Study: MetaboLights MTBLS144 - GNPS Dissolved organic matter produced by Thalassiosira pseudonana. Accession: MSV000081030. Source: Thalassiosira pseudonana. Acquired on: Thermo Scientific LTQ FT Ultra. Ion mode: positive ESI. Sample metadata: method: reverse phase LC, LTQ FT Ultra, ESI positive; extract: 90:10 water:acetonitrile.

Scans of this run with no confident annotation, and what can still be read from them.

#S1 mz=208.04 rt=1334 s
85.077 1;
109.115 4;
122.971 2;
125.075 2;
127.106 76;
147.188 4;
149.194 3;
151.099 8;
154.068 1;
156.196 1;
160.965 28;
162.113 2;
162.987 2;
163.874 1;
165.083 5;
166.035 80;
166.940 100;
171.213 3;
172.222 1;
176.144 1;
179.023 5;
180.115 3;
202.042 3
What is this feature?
Likely inorganic or metal-containing ion. A better scan would help confirm this.

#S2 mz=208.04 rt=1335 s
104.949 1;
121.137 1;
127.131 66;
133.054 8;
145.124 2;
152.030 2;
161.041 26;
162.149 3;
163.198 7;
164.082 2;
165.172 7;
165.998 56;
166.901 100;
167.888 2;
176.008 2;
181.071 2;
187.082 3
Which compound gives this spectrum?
Likely inorganic or metal-containing ion. A better scan would help confirm this.

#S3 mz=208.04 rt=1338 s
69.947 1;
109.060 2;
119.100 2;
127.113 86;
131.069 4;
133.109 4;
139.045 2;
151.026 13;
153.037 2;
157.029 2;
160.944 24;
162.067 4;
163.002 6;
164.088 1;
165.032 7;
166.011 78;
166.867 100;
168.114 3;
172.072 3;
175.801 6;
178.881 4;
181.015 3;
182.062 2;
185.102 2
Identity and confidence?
Likely inorganic or metal-containing ion. A better scan would help confirm this.

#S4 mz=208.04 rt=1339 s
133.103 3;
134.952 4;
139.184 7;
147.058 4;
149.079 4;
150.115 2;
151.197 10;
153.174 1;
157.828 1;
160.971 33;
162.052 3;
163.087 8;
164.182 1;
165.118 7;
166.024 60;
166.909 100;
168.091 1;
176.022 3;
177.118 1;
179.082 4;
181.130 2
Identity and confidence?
Likely inorganic or metal-containing ion. A better scan would help confirm this.

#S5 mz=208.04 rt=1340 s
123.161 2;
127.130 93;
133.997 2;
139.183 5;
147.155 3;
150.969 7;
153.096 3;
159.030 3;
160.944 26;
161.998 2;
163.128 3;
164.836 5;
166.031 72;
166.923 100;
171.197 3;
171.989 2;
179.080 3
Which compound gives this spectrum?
Likely inorganic or metal-containing ion. A better scan would help confirm this.

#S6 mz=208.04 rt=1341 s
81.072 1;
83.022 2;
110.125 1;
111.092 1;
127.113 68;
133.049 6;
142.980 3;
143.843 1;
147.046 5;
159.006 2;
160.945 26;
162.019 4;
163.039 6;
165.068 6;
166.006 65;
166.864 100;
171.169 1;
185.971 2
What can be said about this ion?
Likely inorganic or metal-containing ion. A better scan would help confirm this.

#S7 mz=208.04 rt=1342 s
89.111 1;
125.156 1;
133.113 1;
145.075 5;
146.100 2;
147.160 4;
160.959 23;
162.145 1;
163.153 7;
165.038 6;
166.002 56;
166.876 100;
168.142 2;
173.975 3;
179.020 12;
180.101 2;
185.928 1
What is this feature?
Likely inorganic or metal-containing ion. A better scan would help confirm this.

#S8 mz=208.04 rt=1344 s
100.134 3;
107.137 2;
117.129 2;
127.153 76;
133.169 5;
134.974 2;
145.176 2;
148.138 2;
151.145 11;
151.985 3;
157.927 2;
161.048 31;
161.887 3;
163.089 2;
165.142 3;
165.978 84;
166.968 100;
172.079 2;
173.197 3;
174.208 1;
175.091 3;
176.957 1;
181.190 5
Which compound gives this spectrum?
Likely inorganic or metal-containing ion. A better scan would help confirm this.

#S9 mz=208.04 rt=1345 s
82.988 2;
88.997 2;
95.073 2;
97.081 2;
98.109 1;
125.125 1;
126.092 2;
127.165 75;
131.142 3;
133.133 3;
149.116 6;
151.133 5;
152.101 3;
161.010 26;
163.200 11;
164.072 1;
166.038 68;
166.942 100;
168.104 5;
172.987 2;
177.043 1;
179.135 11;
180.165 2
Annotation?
Likely inorganic or metal-containing ion. A better scan would help confirm this.

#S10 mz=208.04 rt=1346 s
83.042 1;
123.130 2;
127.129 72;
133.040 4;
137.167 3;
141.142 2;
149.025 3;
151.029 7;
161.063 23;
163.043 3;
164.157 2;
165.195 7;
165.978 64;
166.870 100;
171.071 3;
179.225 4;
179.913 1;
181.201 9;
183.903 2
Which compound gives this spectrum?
Likely inorganic or metal-containing ion. A better scan would help confirm this.

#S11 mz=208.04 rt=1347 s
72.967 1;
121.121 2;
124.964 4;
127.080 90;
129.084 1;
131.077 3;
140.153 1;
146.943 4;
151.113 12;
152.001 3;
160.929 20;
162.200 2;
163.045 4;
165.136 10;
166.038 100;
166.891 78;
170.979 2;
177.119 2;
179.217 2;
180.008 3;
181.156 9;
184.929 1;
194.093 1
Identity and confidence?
Likely inorganic or metal-containing ion. A better scan would help confirm this.

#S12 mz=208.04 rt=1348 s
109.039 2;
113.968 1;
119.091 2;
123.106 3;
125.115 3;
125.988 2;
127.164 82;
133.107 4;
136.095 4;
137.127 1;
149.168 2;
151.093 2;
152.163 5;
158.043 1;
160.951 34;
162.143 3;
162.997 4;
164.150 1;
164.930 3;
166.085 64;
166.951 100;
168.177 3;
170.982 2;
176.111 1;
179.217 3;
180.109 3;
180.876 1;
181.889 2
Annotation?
Likely inorganic or metal-containing ion. A better scan would help confirm this.

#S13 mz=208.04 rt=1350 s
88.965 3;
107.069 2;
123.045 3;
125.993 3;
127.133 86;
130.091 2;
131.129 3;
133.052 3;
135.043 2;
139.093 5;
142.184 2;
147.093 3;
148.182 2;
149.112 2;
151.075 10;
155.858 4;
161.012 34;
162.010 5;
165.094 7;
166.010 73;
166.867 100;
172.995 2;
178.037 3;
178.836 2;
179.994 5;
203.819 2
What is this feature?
Likely inorganic or metal-containing ion. A better scan would help confirm this.

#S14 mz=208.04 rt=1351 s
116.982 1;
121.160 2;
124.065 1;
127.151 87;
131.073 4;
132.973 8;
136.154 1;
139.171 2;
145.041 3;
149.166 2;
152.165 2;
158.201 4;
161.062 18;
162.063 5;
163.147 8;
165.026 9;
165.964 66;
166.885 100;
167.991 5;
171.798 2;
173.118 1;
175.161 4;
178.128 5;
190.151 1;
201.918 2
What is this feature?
Likely inorganic or metal-containing ion. A better scan would help confirm this.

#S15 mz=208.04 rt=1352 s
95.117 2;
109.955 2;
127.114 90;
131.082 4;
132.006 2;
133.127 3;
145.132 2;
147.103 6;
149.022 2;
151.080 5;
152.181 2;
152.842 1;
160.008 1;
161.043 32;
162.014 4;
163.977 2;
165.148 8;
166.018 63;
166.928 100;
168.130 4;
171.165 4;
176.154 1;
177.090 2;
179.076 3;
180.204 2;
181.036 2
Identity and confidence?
Likely inorganic or metal-containing ion. A better scan would help confirm this.
